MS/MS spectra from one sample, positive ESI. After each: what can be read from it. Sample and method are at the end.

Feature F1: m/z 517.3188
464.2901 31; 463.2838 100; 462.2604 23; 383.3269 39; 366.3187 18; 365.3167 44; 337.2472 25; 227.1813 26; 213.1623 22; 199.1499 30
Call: Composition C27H49O7S+; not identified further. This scan alone may not settle the call. It comes off at 327 s.

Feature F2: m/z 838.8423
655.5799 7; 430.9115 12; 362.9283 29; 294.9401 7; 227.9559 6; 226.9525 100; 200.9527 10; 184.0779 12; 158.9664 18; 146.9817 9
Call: Likely salt cluster ion: C12H8O20F6Na11+. Confidence 0.89. It comes off at 542 s.

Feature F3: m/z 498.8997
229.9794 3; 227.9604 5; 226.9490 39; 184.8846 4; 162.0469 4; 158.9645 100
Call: Likely inorganic or metal-containing ion. This scan alone may not settle the call. Confidence 0.78. It comes off at 560 s.

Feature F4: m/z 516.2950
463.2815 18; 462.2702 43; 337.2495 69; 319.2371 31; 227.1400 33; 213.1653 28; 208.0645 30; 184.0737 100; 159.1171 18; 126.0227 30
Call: By mass alone: 159.1171 C12H15+. No formula scored well. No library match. It comes off at 346 s.

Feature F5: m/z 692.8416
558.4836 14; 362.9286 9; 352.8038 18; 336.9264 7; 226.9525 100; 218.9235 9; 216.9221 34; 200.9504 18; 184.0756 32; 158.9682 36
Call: Likely inorganic or metal-containing ion. Confidence 0.80. It comes off at 540 s.

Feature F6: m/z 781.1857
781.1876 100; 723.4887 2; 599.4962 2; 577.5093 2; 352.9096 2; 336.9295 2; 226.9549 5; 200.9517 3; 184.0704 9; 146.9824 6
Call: Likely siloxane background ion. This scan alone may not settle the call. Confidence 0.93. It comes off at 535 s.

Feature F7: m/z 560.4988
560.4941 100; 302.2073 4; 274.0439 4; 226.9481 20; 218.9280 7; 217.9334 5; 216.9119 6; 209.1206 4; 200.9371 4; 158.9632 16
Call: Likely inorganic or metal-containing ion. Confidence 0.65. It comes off at 562 s.

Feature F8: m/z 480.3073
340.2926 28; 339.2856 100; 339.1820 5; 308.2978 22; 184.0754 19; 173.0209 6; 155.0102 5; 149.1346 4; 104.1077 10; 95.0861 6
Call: Composition C23H47NO7P+; not identified further. This scan alone may not settle the call. It comes off at 359 s.

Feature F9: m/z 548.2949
487.2744 25; 462.2716 13; 461.2632 49 C21H43NaO7P+ (C3H5NO2 lost); 443.2439 14 C22H38NO6P+•; 341.3057 46 C21H41O3+; 207.9984 37 C3H8NNaO6P+; 194.9976 15; 184.0740 100 C5H15NO4P+; 120.9666 14; 104.1073 24 C5H14NO+
Call: Tentative composition C24H48NNaO9P+. Confidence 0.58. It comes off at 391 s.

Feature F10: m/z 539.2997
484.2565 2; 477.3507 3; 461.3526 7; 460.3454 24; 459.3427 100 C27H48NaO4+ (SO3 lost); 445.2919 2; 443.3398 3; 442.3340 16; 441.3329 58 C27H46NaO3+ (H2O4S lost); 148.0045 2
Call: Ion C27H48NaO7S+, likely [M+Na]+ of C27H48O7S; structure open. Class: Steroids and steroid derivatives. This scan alone may not settle the call. Confidence 0.87. It comes off at 326 s.

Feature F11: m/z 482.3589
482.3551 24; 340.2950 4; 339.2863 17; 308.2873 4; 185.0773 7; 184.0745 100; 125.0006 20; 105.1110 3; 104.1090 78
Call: Composition C24H53NO6P+; not identified further. This scan alone may not settle the call. It comes off at 360 s.

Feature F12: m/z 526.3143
524.3747 5; 354.2991 14 C21H40NO3+ (C3H9O6P lost); 342.3084 23; 341.3029 100 C21H41O3+ (C3H8NO6P lost); 185.0786 4; 184.0741 80; 173.0212 13 C3H10O6P+; 155.0119 18; 104.1092 13; 98.9863 10
Call: Tentatively the lipid LPS 18:0 (C24H48NO9P, [M+H]+). This scan alone may not settle the call. Confidence 0.51. It comes off at 391 s.

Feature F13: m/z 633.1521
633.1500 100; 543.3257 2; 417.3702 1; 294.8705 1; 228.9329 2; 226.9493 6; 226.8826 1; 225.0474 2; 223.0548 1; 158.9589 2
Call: Likely siloxane background ion. This scan alone may not settle the call. Confidence 0.93. It comes off at 487 s.

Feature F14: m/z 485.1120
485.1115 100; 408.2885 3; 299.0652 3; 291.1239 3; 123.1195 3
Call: Tentative composition C23H21F3N2NaO3S+. Another ion of the same compound would help confirm this. It comes off at 424 s.

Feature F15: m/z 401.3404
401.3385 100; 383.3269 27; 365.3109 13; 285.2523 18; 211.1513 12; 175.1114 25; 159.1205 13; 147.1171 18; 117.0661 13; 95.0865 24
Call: Tentative composition C27H45O2+. It comes off at 479 s.

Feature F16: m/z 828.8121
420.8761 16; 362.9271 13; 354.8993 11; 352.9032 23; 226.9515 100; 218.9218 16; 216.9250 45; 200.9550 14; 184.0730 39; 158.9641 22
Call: Likely salt cluster ion: C11H11O22ClNa13+. Confidence 0.66. It comes off at 572 s.

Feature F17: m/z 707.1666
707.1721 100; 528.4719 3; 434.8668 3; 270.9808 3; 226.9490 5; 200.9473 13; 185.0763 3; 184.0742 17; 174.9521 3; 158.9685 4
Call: Likely siloxane background ion. This scan alone may not settle the call. Confidence 0.93. It comes off at 514 s.

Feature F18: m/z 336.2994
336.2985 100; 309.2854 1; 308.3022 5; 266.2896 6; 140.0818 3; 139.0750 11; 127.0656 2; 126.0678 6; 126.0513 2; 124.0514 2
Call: Tentative composition C20H38N3O+. This scan alone may not settle the call. It comes off at 368 s.

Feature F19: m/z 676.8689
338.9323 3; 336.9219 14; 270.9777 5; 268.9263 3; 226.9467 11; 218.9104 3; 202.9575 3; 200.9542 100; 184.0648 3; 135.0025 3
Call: Likely inorganic or metal-containing ion. Confidence 0.80. It comes off at 539 s.

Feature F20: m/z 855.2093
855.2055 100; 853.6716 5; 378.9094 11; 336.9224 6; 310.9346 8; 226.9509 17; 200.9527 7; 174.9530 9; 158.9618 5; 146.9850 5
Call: Tentative composition C42H40NaO18+. This scan alone may not settle the call. It comes off at 556 s.

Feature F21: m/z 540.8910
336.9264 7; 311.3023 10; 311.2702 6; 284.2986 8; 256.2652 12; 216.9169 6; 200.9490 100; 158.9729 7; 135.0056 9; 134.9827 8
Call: Likely inorganic or metal-containing ion. Confidence 0.80. It comes off at 531 s.

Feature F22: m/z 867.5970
447.2906 3; 446.2942 17; 445.2899 48; 445.1631 3; 444.2779 34; 443.2753 100 C25H40NaO5+; 443.1587 2
Call: Composition C50H84NaO10+; not identified further. This scan alone may not settle the call. Confidence 0.95. It comes off at 328 s.
Candidates for C25H42O5 [2M+Na]+, with the chance of each: 6% Cholic Acid, Methyl Ester, COC(=O)CCC(C)C1CCC2C3C(O)CC4CC(O)CCC4(C)C3CC(O)C12C; 4% 7-Methyl-cholic acid, CC(CCC(=O)O)C1CCC2C3C(CC(O)C12C)C1(C)CCC(O)CC1CC3(C)O; 90% not listed

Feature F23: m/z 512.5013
512.4998 36 precursor; 284.2518 11; 283.2616 59 C18H35O2+; 283.2090 8; 274.2788 8; 257.2675 20; 256.2624 100 C16H34NO+; 256.2129 4; 256.1711 7; 228.2070 5
Call: Composition C32H66NO3+; not identified further. This scan alone may not settle the call. Confidence 0.97. It comes off at 452 s.
Candidates for C32H65NO3 [M+H]+, with the chance of each: 10% 2-[dodecyl(2-hydroxyethyl)amino]ethyl hexadecanoate, CCCCCCCCCCCCCCCC(=O)OCCN(CCO)CCCCCCCCCCCC; 90% not listed

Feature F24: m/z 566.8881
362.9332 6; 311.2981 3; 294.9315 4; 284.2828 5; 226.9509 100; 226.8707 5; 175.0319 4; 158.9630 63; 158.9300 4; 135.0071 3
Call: Likely inorganic or metal-containing ion. Confidence 0.80. It comes off at 564 s.

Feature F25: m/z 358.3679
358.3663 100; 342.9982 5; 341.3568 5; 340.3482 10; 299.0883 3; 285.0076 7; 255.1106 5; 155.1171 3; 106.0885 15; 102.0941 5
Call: Composition C22H48NO2+; not identified further. This scan alone may not settle the call. It comes off at 366 s.

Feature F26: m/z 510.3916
510.3890 35 precursor; 340.2988 4; 340.2701 4; 339.2903 14; 206.0563 4; 185.0813 5; 184.0731 100 C5H15NO4P+; 125.0004 20 C2H6O4P+; 105.1039 3; 104.1080 66
Call: Tentatively the lipid LPC O-18:0 (C26H56NO6P, [M+H]+). This scan alone may not settle the call. Confidence 0.55. It comes off at 394 s.

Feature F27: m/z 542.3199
542.3141 8; 485.2683 6; 484.2489 28; 483.2462 100 C23H41NaO7P+ (C3H9N lost); 439.2214 8 C21H37NaO6P+ (C5H13NO lost); 337.2754 38 C24H35N+•; 337.2380 9 C20H33O4+; 184.0732 34; 146.9831 31 C4H4O4P+; 104.1090 48
Call: Likely the lipid LPC 18:2 (C26H50NO7P, [M+Na]+). This scan alone may not settle the call. Confidence 0.76. It comes off at 344 s.

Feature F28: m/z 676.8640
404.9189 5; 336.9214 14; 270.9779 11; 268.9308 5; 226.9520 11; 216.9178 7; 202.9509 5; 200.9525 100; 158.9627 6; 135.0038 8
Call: Likely inorganic or metal-containing ion. Confidence 0.80. It comes off at 570 s.

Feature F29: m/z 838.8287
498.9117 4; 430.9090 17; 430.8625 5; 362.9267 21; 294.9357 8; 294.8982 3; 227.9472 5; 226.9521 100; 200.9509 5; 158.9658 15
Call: Likely salt cluster ion: C9H8O17F12P2Na7+. Confidence 0.76. It comes off at 557 s.

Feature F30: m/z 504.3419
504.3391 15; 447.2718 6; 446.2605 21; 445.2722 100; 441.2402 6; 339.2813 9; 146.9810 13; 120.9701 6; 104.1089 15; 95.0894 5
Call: Tentative composition C24H52NNaO6P+. This scan alone may not settle the call. It comes off at 362 s.

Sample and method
Source given for the study: animalia
MS platform: maXis
Preparation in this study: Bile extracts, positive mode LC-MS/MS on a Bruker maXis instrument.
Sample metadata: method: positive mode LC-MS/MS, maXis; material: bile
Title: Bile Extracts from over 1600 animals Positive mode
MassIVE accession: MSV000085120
